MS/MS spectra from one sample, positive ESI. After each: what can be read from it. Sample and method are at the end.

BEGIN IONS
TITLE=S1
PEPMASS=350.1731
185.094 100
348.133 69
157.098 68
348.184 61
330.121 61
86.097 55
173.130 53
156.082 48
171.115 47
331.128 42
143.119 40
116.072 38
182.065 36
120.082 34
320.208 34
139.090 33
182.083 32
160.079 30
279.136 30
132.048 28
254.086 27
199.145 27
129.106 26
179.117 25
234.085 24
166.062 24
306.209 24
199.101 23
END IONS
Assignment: Best ion formula, uncertain: C14H28N3O5S+. This scan alone may not settle the call. RT 131 s.
Peak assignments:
  86.097: C5H12N+
  116.072: C5H10NO2+
  120.082: C8H10N+
  132.048: C5H10NOS+
  143.119: C7H15N2O+
  156.082: C11H10N+ loss of C3H18N2O5S
  157.098: C7H13N2O2+ loss of C7H15NO3S
  160.079: C7H14NOS+ loss of C7H14N2O4
  166.062: C7H8N3O2+ loss of C7H20O3S
  171.115: C8H15N2O2+ loss of C6H13NO3S
  173.130: C8H17N2O2+ loss of C6H11NO3S
  182.065: C9H12NOS+ loss of C5H16N2O4
  182.083: C9H12NO3+ loss of C5H16N2O2S
  185.094: C8H13N2O3+ loss of C6H15NO2S
  199.145: C10H19N2O2+ loss of C4H9NO3S
  254.086: C12H16NO3S+ loss of C2H12N2O2
  279.136: C11H23N2O4S+ loss of C3H5NO

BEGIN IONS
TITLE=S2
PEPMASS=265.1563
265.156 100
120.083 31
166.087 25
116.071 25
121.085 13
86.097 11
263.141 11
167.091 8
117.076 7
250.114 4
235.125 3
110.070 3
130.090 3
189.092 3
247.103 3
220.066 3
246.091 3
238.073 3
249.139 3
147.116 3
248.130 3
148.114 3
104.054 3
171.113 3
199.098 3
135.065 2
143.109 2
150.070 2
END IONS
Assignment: Best ion formula, uncertain: C14H21N2O3+. Class: Carboxylic acids and derivatives. RT 134 s.
Peak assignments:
  86.097: C5H12N+ loss of C9H9NO3
  116.071: C5H10NO2+ loss of C9H11NO
  120.083: C8H10N+ loss of C6H11NO3
  148.114: C10H14N+ loss of C4H7NO3
  166.087: C9H12NO2+ loss of C5H9NO
  171.113: C8H15N2O2+ loss of C6H6O
  189.092: C12H13O2+ loss of C2H8N2O
  248.130: C14H18NO3+ loss of NH3
  265.156: C14H21N2O3+ precursor
Ranked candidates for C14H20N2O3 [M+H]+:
  2-(5-aminopentanoylamino)-3-phenylpropanoic acid, NCCCCC(=O)NC(Cc1ccccc1)C(=O)O 21%
  2-(4-aminopentanoylamino)-3-phenylpropanoic acid, CC(N)CCC(=O)NC(Cc1ccccc1)C(=O)O 4%
  not listed 75%

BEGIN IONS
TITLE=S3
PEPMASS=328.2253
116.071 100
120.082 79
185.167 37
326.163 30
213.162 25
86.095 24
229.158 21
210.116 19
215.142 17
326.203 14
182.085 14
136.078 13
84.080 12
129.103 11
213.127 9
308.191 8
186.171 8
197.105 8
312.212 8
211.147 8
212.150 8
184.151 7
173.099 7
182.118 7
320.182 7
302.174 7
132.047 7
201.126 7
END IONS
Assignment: C16H30N3O4+; most likely C16H29N3O4 as [M+H]+. No structure assigned. This scan alone may not settle the call. RT 134 s.
Peak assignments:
  84.080: C5H10N+
  116.071: C5H10NO2+
  120.082: C8H10N+
  129.103: C6H13N2O+ loss of C10H17NO3
  182.118: C10H16NO2+ loss of C6H14N2O2
  185.167: C10H21N2O+ loss of C6H9NO3
  201.126: C9H17N2O3+ loss of C7H13NO
  211.147: C11H19N2O2+ loss of C5H11NO2
  213.162: C11H21N2O2+ loss of C5H9NO2
  215.142: C10H19N2O3+ loss of C6H11NO
  229.158: C11H21N2O3+ loss of C5H9NO
Ranked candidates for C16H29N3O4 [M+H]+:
  Ile-Val-Pro, CCC(C)C(N)C(=O)NC(C(=O)N1CCCC1C(=O)O)C(C)C 15%
  Leu-Val-Pro, CC(C)CC(N)C(=O)NC(C(=O)N1CCCC1C(=O)O)C(C)C 13%
  Val-Ile-Pro, CCC(C)C(NC(=O)C(N)C(C)C)C(=O)N1CCCC1C(=O)O 8%
  Val-Leu-Pro, CC(C)CC(NC(=O)C(N)C(C)C)C(=O)N1CCCC1C(=O)O 7%
  not listed 57%

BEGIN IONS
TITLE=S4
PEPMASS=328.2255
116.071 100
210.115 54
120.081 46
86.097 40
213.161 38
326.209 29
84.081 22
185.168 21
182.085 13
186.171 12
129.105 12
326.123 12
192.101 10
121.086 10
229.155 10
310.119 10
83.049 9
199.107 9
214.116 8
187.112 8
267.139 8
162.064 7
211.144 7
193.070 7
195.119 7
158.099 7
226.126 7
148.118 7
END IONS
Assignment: C16H30N3O4+; most likely C16H29N3O4 as [M+H]+. No structure assigned. This scan alone may not settle the call. RT 131 s.
Peak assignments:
  83.049: C5H7O+
  84.081: C5H10N+
  86.097: C5H12N+
  116.071: C5H10NO2+
  120.081: C8H10N+
  187.112: C13H15O+ loss of C3H15N3O3
  192.101: C6H14N3O4+ loss of C10H16
  195.119: C15H15+ loss of CH15N3O4
  199.107: C9H15N2O3+ loss of C7H15NO
  210.115: C11H16NO3+ loss of C5H14N2O
  211.144: C11H19N2O2+ loss of C5H11NO2
  213.161: C11H21N2O2+ loss of C5H9NO2
  229.155: C11H21N2O3+ loss of C5H9NO
Ranked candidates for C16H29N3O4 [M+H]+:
  Ile-Val-Pro, CCC(C)C(N)C(=O)NC(C(=O)N1CCCC1C(=O)O)C(C)C 7%
  Leu-Val-Pro, CC(C)CC(N)C(=O)NC(C(=O)N1CCCC1C(=O)O)C(C)C 5%
  not listed 88%

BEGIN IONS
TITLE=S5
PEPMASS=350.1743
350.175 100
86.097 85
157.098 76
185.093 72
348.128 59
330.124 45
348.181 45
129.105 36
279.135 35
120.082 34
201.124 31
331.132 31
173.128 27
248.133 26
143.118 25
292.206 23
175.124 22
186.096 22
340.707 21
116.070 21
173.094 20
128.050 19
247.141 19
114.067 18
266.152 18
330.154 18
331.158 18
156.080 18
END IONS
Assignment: [M+H]+ of C17H23N3O5; a weak lead is Ser-Phe-Pro, NC(CO)C(=O)NC(Cc1ccccc1)C(=O)N1CCCC1C(=O)O or something close to it. This scan alone may not settle the call. RT 132 s.
Peak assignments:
  86.097: C5H12N+
  114.067: C4H8N3O+
  116.070: C5H10NO2+
  120.082: C8H10N+
  128.050: C9H6N+
  129.105: C6H13N2O+
  143.118: C7H15N2O+
  157.098: C7H13N2O2+ loss of C10H11NO3
  173.094: C7H13N2O3+ loss of C10H11NO2
  175.124: C11H15N2+ loss of C6H9NO5
  185.093: C8H13N2O3+ loss of C9H11NO2
  201.124: C9H17N2O3+ loss of C8H7NO2
  266.152: C13H20N3O3+ loss of C4H4O2
  279.135: C14H19N2O4+ loss of C3H5NO
  350.175: C17H24N3O5+ precursor
Ranked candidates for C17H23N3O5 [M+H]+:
  Ser-Phe-Pro, NC(CO)C(=O)NC(Cc1ccccc1)C(=O)N1CCCC1C(=O)O 60%
  not listed 40%

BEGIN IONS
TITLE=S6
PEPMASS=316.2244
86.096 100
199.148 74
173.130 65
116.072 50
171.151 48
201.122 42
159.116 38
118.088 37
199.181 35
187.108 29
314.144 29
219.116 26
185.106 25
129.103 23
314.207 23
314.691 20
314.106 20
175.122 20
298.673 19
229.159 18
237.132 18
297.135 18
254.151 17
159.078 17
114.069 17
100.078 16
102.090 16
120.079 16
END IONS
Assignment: C15H30N3O4+; most likely C15H29N3O4 as [M+H]+. No structure assigned. This scan alone may not settle the call. RT 131 s.
Peak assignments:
  86.096: C5H12N+
  116.072: C5H10NO2+
  118.088: C5H12NO2+ loss of C10H18N2O2
  129.103: C6H13N2O+ loss of C9H17NO3
  159.078: C6H11N2O3+ loss of C9H19NO
  171.151: C9H19N2O+ loss of C6H11NO3
  173.130: C8H17N2O2+ loss of C7H13NO2
  187.108: C8H15N2O3+ loss of C7H15NO
  199.181: C11H23N2O+ loss of C4H7NO3
  254.151: C12H20N3O3+ loss of C3H10O

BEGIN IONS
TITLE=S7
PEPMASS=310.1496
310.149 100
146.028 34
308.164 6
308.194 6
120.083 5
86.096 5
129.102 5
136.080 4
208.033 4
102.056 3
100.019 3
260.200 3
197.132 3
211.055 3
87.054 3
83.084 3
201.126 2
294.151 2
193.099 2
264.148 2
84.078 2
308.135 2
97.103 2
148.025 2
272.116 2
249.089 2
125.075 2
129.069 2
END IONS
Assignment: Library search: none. Formula: undetermined. By mass alone: 102.056 C4H8NO2+, 97.103 C7H13+, 87.054 C3H7N2O+, 86.096 C5H12N+. RT 131 s.

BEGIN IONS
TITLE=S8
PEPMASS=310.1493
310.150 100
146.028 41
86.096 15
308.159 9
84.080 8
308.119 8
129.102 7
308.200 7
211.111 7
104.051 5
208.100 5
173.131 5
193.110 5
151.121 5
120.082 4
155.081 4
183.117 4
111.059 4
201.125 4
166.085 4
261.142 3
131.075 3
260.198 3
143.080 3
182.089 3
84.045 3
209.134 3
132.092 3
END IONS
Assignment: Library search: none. Formula: undetermined. By mass alone: 120.082 C8H10N+, 86.096 C5H12N+. Possible markers: 86.096 (leucine or isoleucine immonium). RT 133 s.

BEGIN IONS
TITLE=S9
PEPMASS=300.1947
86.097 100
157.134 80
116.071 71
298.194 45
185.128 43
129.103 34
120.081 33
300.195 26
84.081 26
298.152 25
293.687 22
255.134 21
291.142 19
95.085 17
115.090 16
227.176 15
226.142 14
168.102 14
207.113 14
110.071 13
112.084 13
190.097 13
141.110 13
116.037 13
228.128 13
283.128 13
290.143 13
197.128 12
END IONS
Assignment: C14H26N3O4+; most likely C14H25N3O4 as [M+H]+. No structure assigned. This scan alone may not settle the call. RT 132 s.
Peak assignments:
  84.081: C5H10N+
  86.097: C5H12N+
  95.085: C7H11+
  110.071: C5H8N3+ loss of C9H18O4
  116.071: C5H10NO2+ loss of C9H16N2O2
  120.081: C8H10N+ loss of C6H16N2O4
  129.103: C6H13N2O+ loss of C8H13NO3
  157.134: C8H17N2O+ loss of C6H9NO3
  168.102: C9H14NO2+ loss of C5H12N2O2
  197.128: C10H17N2O2+ loss of C4H9NO2
  207.113: C11H15N2O2+ loss of C3H11NO2
  227.176: C12H23N2O2+ loss of C2H3NO2
  255.134: C12H19N2O4+ loss of C2H7N
  300.195: C14H26N3O4+ precursor
Ranked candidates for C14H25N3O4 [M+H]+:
  Leu-Ala-Pro, CC(C)CC(N)C(=O)NC(C)C(=O)N1CCCC1C(=O)O 15%
  Ile-Ala-Pro, CCC(C)C(N)C(=O)NC(C)C(=O)N1CCCC1C(=O)O 11%
  Ala-Leu-Pro, CC(C)CC(NC(=O)C(C)N)C(=O)N1CCCC1C(=O)O 10%
  Ala-Ile-Pro, CCC(C)C(NC(=O)C(C)N)C(=O)N1CCCC1C(=O)O 9%
  not listed 55%

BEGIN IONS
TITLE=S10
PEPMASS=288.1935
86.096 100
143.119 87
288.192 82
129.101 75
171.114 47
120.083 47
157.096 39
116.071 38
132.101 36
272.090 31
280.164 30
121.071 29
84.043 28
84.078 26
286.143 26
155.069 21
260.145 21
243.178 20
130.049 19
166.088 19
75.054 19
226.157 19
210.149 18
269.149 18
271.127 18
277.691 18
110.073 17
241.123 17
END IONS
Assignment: Composition C13H26N3O4+; not identified further. This scan alone may not settle the call. RT 134 s.

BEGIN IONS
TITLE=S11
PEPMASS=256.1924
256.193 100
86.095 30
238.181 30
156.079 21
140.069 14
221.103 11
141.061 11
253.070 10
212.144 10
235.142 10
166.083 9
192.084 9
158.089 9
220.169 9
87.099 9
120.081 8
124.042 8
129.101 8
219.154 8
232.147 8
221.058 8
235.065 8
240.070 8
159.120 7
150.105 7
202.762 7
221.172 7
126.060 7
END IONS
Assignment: Best ion formula, uncertain: C14H26NO3+. RT 136 s.

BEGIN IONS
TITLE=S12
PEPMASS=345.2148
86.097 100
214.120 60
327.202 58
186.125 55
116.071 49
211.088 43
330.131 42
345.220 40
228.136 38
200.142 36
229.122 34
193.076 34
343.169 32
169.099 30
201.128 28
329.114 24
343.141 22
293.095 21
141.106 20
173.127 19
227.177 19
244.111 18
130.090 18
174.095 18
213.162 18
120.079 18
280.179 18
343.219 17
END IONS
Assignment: C15H29N4O5+; most likely C15H28N4O5 as [M+H]+. No structure assigned. This scan alone may not settle the call. RT 135 s.
Peak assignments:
  86.097: C5H12N+
  116.071: C5H10NO2+
  169.099: C8H13N2O2+ loss of C7H16N2O3
  186.125: C8H16N3O2+ loss of C7H13NO3
  200.142: C9H18N3O2+ loss of C6H11NO3
  213.162: C11H21N2O2+ loss of C4H8N2O3
  214.120: C9H16N3O3+ loss of C6H13NO2
  227.177: C12H23N2O2+ loss of C3H6N2O3
  228.136: C10H18N3O3+ loss of C5H11NO2
  327.202: C15H27N4O4+ loss of H2O
Ranked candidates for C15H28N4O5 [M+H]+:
  Ile-Asn-Val, CCC(C)C(N)C(=O)NC(CC(N)=O)C(=O)NC(C(=O)O)C(C)C 13%
  Leu-Asn-Val, CC(C)CC(N)C(=O)NC(CC(N)=O)C(=O)NC(C(=O)O)C(C)C 8%
  not listed 79%

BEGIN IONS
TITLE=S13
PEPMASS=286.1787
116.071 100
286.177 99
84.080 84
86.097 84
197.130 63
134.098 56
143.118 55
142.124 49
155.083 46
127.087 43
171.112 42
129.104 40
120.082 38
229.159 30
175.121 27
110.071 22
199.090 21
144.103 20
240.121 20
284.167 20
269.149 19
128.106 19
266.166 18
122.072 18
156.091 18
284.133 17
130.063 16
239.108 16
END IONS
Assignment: C13H24N3O4+; most likely C13H23N3O4 as [M+H]+. No structure assigned. This scan alone may not settle the call. RT 126 s.
Peak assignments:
  86.097: C5H12N+
  110.071: C5H8N3+ loss of C8H16O4
  116.071: C5H10NO2+ loss of C8H14N2O2
  120.082: C8H10N+ loss of C5H14N2O4
  122.072: C6H8N3+ loss of C7H16O4
  127.087: C6H11N2O+ loss of C7H13NO3
  128.106: C7H14NO+ loss of C6H10N2O3
  129.104: C6H13N2O+ loss of C7H11NO3
  134.098: C9H12N+ loss of C4H12N2O4
  142.124: C8H16NO+ loss of C5H8N2O3
  143.118: C7H15N2O+ loss of C6H9NO3
  144.103: C7H14NO2+ loss of C6H10N2O2
  155.083: C7H11N2O2+ loss of C6H13NO2
  171.112: C8H15N2O2+ loss of C5H9NO2
  197.130: C10H17N2O2+ loss of C3H7NO2
  286.177: C13H24N3O4+ precursor

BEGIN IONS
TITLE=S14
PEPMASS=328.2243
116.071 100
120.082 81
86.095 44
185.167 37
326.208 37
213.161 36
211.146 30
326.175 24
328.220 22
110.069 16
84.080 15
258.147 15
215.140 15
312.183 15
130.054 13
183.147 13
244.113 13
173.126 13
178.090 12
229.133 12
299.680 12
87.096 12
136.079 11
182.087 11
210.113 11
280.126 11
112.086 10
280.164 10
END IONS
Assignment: Best ion formula, uncertain: C16H30N3O4+. RT 134 s.
Peak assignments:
  84.080: C5H10N+
  112.086: C5H10N3+
  116.071: C5H10NO2+
  120.082: C8H10N+
  185.167: C10H21N2O+ loss of C6H9NO3
  210.113: C11H16NO3+ loss of C5H14N2O
  211.146: C11H19N2O2+ loss of C5H11NO2
  213.161: C11H21N2O2+ loss of C5H9NO2
  215.140: C10H19N2O3+ loss of C6H11NO
  229.133: C14H17N2O+ loss of C2H13NO3
  258.147: C11H20N3O4+ loss of C5H10
Ranked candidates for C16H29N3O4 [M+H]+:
  Leu-Val-Pro, CC(C)CC(N)C(=O)NC(C(=O)N1CCCC1C(=O)O)C(C)C 15%
  Ile-Val-Pro, CCC(C)C(N)C(=O)NC(C(=O)N1CCCC1C(=O)O)C(C)C 13%
  Val-Leu-Pro, CC(C)CC(NC(=O)C(N)C(C)C)C(=O)N1CCCC1C(=O)O 6%
  Val-Ile-Pro, CCC(C)C(NC(=O)C(N)C(C)C)C(=O)N1CCCC1C(=O)O 5%
  not listed 61%

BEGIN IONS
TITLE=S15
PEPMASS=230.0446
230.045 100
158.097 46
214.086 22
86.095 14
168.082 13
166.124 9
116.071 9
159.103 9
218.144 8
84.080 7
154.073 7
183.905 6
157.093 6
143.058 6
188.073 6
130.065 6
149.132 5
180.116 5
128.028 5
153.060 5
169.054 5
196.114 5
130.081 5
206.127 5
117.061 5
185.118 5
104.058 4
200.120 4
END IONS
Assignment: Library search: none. Formula: undetermined. By mass alone: 116.071 C5H10NO2+. RT 130 s.

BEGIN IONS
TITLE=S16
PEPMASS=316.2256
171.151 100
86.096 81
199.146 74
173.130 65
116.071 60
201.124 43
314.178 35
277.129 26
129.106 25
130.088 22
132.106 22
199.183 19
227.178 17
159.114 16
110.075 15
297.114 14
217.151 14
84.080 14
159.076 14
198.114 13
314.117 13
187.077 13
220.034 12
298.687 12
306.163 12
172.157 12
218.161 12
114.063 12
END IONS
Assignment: C15H30N3O4+; most likely C15H29N3O4 as [M+H]+. No structure assigned. RT 130 s.
Peak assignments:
  84.080: C5H10N+
  86.096: C5H12N+
  116.071: C5H10NO2+
  130.088: C6H12NO2+ loss of C9H18N2O2
  159.114: C7H15N2O2+ loss of C8H15NO2
  171.151: C9H19N2O+ loss of C6H11NO3
  173.130: C8H17N2O2+ loss of C7H13NO2
  198.114: C10H16NO3+ loss of C5H14N2O
  199.146: C10H19N2O2+ loss of C5H11NO2
  199.183: C11H23N2O+ loss of C4H7NO3
  201.124: C9H17N2O3+ loss of C6H13NO
  227.178: C12H23N2O2+ loss of C3H7NO2

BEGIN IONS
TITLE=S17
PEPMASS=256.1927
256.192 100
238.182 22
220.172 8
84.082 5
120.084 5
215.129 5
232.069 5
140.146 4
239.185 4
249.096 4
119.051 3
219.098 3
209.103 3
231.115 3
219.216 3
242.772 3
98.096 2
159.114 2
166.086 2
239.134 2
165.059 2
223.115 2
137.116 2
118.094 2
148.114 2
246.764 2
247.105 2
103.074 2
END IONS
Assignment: Best ion formula, uncertain: C14H26NO3+. RT 134 s.

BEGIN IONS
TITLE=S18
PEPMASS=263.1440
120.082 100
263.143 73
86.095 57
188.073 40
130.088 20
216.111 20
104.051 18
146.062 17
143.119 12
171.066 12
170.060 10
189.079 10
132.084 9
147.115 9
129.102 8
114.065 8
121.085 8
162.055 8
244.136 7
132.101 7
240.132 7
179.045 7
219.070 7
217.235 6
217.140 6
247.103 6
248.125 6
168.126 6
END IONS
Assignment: Best ion formula, uncertain: C11H23N2O3S+. This scan alone may not settle the call. RT 125 s.

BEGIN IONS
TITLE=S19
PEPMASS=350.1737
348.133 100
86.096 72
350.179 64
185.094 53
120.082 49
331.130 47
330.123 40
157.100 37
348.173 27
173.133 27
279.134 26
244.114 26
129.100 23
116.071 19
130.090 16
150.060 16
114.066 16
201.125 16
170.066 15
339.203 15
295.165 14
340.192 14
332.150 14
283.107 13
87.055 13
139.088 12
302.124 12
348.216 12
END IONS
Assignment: Best ion formula, uncertain: C14H28N3O5S+. This scan alone may not settle the call. RT 133 s.

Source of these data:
Organism or sample type: Mus musculus
Acquired on: maXis
Preparation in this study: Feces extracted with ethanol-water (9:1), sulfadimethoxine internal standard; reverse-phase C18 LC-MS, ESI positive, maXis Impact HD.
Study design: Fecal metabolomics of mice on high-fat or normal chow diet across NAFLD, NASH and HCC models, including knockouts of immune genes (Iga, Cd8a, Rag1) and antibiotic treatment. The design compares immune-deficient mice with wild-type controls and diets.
Antibiotics: none
Extract: ethanol-water (9:1)
Time: 6 months
Strain: C57Bl/6
Material: feces
Method: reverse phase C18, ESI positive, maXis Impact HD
Genotype: Cd8a knockout
Treatment: normal chow diet
Health: CD8KO
Project: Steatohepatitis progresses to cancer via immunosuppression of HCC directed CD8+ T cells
